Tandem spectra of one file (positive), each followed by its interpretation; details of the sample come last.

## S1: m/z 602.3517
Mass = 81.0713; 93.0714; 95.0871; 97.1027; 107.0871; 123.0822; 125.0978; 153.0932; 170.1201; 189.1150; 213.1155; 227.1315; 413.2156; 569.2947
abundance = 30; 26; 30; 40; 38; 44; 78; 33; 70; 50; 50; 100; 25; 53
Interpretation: Best ion formula, uncertain: C30H52NO11+. This ion alone may not settle the call. Some main peaks are unassigned, so the spectrum may be mixed. tR 276 s.

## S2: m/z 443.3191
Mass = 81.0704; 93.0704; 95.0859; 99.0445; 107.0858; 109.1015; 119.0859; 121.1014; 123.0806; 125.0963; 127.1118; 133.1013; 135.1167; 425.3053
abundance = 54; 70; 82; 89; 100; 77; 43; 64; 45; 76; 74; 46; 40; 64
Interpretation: Ranked ion formulas (unconfirmed): C25H47O4S+, score 0.67. If C25H47O4S+: peaks explained: 135.1167 C10H15+, 127.1118 C8H15O+, 119.0859 C9H11+, 109.1015 C8H13+, 107.0858 C8H11+, 99.0445 C5H7O2+, 95.0859 C7H11+, 93.0704 C7H9+, 81.0704 C6H9+. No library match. tR 284 s.

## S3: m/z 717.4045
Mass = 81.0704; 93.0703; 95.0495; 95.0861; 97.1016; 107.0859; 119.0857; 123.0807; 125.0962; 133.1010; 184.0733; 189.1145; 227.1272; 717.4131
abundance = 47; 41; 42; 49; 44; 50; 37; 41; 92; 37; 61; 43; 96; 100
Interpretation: Ranked ion formulas (unconfirmed): C36H61O14+, score 0.61. Top candidate: [M+H]+ of C36H60O14. If C36H61O14+: assigned ions: 227.1272 C12H19O4+, 119.0857 C9H11+, 107.0859 C8H11+, 97.1016 C7H13+, 95.0861 C7H11+, 95.0495 C6H7O+, 93.0703 C7H9+, 81.0704 C6H9+. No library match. tR 284 s.

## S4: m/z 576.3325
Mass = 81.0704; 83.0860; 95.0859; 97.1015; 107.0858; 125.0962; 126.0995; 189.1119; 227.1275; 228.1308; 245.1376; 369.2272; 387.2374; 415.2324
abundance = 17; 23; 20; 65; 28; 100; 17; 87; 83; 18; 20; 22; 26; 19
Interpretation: Fragments with one fitting formula: 107.0858 C8H11+, 97.1015 C7H13+, 95.0859 C7H11+, 83.0860 C6H11+, 81.0704 C6H9+. No formula scored well. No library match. tR 286 s.

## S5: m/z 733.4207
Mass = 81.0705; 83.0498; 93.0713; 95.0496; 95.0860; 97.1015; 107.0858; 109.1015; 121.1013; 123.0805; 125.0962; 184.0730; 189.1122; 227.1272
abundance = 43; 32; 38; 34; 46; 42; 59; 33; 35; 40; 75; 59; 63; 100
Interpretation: Ranked ion formulas (unconfirmed): C33H65O17+, score 0.57. Top candidate: [M+H]+ of C33H64O17. If C33H65O17+: fragment formulas: 227.1272 C12H19O4+, 189.1122 C9H17O4+, 109.1015 C8H13+, 107.0858 C8H11+, 97.1015 C7H13+, 95.0860 C7H11+, 95.0496 C6H7O+, 83.0498 C5H7O+, 81.0705 C6H9+. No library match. tR 288 s.

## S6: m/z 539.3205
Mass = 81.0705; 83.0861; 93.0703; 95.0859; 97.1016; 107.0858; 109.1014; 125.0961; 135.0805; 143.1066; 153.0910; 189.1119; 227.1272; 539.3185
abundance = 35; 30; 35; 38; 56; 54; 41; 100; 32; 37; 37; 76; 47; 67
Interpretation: Ranked ion formulas (unconfirmed): C29H47O9+, score 0.81. If C29H47O9+: fragments: 227.1272 C12H19O4+, 189.1119 C9H17O4+, 143.1066 C8H15O2+, 109.1014 C8H13+, 107.0858 C8H11+, 97.1016 C7H13+, 95.0859 C7H11+, 93.0703 C7H9+, 83.0861 C6H11+, 81.0705 C6H9+. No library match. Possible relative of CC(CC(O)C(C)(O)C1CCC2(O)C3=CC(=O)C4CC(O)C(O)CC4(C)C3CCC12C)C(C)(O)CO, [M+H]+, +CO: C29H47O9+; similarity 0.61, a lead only. tR 291 s.

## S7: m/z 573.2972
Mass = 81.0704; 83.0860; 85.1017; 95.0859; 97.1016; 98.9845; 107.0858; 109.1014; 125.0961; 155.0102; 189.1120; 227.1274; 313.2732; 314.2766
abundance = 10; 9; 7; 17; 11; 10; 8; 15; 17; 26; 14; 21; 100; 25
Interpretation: Fragments with one fitting formula: 109.1014 C8H13+, 107.0858 C8H11+, 97.1016 C7H13+, 95.0859 C7H11+, 85.1017 C6H13+, 83.0860 C6H11+, 81.0704 C6H9+. No formula scored well. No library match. tR 309 s.

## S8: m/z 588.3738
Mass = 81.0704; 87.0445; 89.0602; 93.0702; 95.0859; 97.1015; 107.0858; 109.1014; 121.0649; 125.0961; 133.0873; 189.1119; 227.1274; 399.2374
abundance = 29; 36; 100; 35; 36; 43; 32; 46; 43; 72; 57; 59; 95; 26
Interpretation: Best ion formula, uncertain: C30H54NO10+. tR 312 s.
Peak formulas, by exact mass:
  81.0704 C6H9+
  87.0445 C4H7O2+
  89.0602 C4H9O2+
  93.0702 C7H9+
  95.0859 C7H11+
  97.1015 C7H13+
  107.0858 C8H11+
  109.1014 C8H13+
  121.0649 C8H9O+
  189.1119 C9H17O4+
  227.1274 C12H19O4+
  399.2374 C21H35O7+ (C9H19NO3 lost)

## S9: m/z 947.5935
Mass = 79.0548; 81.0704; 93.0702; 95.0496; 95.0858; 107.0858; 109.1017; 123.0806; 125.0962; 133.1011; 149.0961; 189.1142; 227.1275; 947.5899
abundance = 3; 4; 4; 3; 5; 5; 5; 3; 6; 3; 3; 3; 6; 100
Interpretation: Fragments with one fitting formula: 109.1017 C8H13+, 107.0858 C8H11+, 95.0858 C7H11+, 95.0496 C6H7O+, 93.0702 C7H9+, 81.0704 C6H9+, 79.0548 C6H7+. No formula scored well. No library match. tR 322 s.

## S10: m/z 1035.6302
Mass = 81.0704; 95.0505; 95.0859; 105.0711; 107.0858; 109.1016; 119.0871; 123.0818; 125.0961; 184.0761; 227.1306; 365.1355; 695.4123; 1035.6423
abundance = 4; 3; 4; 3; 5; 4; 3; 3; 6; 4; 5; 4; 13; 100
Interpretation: Fragments with one fitting formula: 109.1016 C8H13+, 107.0858 C8H11+, 95.0859 C7H11+, 81.0704 C6H9+. No formula scored well. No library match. tR 322 s.

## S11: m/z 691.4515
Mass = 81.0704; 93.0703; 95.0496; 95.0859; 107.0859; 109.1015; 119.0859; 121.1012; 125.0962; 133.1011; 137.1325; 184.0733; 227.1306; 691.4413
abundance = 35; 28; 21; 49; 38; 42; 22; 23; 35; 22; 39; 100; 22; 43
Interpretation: Fragments with one fitting formula: 137.1325 C10H17+, 119.0859 C9H11+, 109.1015 C8H13+, 107.0859 C8H11+, 95.0859 C7H11+, 95.0496 C6H7O+, 93.0703 C7H9+, 81.0704 C6H9+. Ranked ion formulas (unconfirmed): C38H63N2O9+, score 0.14. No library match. tR 337 s.

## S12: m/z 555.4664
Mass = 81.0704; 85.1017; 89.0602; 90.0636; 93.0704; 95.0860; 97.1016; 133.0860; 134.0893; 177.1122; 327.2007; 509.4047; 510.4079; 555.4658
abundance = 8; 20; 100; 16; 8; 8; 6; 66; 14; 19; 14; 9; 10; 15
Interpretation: Neutral losses: C2H7N to 510.4079. Fragments with one fitting formula: 97.1016 C7H13+, 95.0860 C7H11+, 93.0704 C7H9+, 89.0602 C4H9O2+, 85.1017 C6H13+, 81.0704 C6H9+. Often a marker: 89.0602 (polyethylene glycol unit); isomers are possible. No formula scored well. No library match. tR 337 s.

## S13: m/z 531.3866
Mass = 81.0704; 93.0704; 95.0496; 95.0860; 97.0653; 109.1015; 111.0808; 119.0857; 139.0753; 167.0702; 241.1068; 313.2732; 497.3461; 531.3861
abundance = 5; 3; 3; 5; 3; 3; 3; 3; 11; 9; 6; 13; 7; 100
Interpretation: Likely formula C27H56O8 ([M+Na]+, ion C27H56NaO8+). This ion alone may not settle the call. tR 343 s.
Peak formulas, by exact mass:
  81.0704 C6H9+
  93.0704 C7H9+
  95.0496 C6H7O+
  95.0860 C7H11+
  97.0653 C6H9O+
  109.1015 C8H13+
  111.0808 C7H11O+
  119.0857 C9H11+
  139.0753 C8H11O2+
  167.0702 C9H11O3+
  313.2732 C19H37O3+
  531.3861 C27H56NaO8+ precursor

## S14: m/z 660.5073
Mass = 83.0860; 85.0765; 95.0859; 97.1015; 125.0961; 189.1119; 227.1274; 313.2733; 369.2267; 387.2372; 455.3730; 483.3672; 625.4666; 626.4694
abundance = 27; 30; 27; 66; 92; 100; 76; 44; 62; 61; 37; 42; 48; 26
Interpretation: Fragments with one fitting formula: 97.1015 C7H13+, 95.0859 C7H11+, 85.0765 C4H9N2+, 83.0860 C6H11+. No formula scored well. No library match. tR 361 s.

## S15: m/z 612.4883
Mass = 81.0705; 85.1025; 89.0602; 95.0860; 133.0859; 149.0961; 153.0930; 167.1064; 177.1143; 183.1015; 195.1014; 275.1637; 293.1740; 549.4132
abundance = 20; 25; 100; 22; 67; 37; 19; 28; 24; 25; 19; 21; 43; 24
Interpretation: Fragments with one fitting formula: 95.0860 C7H11+, 89.0602 C4H9O2+, 81.0705 C6H9+. Often a marker: 89.0602 (polyethylene glycol unit); isomers are possible. No formula scored well. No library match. tR 367 s.

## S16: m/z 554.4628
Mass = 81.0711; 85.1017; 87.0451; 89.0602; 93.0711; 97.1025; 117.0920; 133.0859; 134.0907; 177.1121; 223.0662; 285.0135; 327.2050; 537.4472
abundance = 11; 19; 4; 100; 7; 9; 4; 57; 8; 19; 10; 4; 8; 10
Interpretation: Best ion formula, uncertain: C29H64NO8+. The call may need more than this one scan. tR 380 s.
Peak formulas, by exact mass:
  85.1017 C6H13+
  117.0920 C6H13O2+
Ranked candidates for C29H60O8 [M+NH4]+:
  0.10 CCCCCCCCCCOCC(C)OCC(C)OCC(C)OCC(C)OCC(C)OCCOCCO (in silico)
  0.90 something else

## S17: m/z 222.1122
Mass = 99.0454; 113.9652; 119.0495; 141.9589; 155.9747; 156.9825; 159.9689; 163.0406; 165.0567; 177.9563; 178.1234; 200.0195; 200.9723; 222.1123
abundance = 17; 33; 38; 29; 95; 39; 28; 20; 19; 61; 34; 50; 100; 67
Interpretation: Best ion formula, uncertain: C12H16NO3+. The call may need more than this one scan. Some main peaks are unassigned, so the spectrum may be mixed. tR 540 s.

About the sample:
Source given for the study: drinking fountain
Acquired on: Q Exactive
Preparation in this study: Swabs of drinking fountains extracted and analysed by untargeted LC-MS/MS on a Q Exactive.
Material: drinking fountain swab
Setting: public drinking fountain
Data set: Wide MS Course Human Habitat Group 5
Keywords: Metabolomics, Meta-metabolimcs
